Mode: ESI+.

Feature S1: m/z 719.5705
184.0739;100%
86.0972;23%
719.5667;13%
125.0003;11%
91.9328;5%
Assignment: C39H80N2O7P+; most likely C39H79N2O7P as [M+H]+. No structure assigned. tR 682 s.
Peak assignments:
  86.0972 C5H12N+
  719.5667 C39H80N2O7P+ precursor

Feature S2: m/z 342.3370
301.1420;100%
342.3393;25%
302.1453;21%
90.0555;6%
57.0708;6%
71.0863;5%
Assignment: Ion formula probably C21H44NO2+. The call may need more than this one scan. Much of the strong signal is not assigned to this ion. tR 690 s.

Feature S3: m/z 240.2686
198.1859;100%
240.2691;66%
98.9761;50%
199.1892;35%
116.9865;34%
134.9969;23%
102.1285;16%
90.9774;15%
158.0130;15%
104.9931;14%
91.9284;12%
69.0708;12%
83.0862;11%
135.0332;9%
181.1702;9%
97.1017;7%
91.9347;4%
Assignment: Ion formula probably C16H34N+. The call may need more than this one scan. Much of the strong signal is not assigned to this ion. tR 691 s.

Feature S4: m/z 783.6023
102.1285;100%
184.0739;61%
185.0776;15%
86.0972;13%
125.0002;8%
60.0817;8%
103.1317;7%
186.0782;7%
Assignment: A weak lead: SM 39:4;O3, C44H83N2O7P, [M+H]+. tR 677 s.
Peak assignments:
  60.0817 C3H10N+
  86.0972 C5H12N+
  102.1285 C6H16N+

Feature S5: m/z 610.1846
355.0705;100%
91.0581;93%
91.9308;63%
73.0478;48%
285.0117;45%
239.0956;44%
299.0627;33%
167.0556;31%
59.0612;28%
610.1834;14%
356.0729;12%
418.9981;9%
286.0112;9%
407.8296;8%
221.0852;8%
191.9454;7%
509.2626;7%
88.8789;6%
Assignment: Likely siloxane background ion. tR 695 s.

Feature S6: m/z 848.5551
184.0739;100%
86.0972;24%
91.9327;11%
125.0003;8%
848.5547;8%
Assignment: Probably PC 38:4, C46H84NO8P, as [M+K]+. This ion alone may not settle the call. tR 688 s.
Peak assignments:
  86.0972 C5H12N+
  848.5547 C46H84KNO8P+ precursor

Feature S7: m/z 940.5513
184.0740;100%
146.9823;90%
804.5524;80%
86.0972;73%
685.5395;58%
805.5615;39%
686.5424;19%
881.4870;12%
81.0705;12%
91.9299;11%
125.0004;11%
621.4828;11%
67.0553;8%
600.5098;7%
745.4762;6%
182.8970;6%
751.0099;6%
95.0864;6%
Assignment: Neutral losses: C3H9N to 881.4870. Fragments with one fitting formula: 95.0864 C7H11+, 86.0972 C5H12N+, 81.0705 C6H9+, 67.0553 C5H7+. Formula: undetermined. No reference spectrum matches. tR 693 s.

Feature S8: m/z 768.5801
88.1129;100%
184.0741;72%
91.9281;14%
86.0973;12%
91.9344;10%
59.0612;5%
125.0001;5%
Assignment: Fragments with one fitting formula: 88.1129 C5H14N+, 86.0973 C5H12N+. Formula: undetermined. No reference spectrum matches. tR 684 s.

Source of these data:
Organism: Homo sapiens
Instrument: Q-Exactive
Preparation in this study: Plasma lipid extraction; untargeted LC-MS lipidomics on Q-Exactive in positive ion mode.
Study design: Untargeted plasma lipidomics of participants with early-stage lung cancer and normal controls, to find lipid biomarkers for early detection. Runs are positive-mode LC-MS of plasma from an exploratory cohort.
Material: plasma
Method: positive mode LC-MS, Q-Exactive
Clinical group: normal control
Title: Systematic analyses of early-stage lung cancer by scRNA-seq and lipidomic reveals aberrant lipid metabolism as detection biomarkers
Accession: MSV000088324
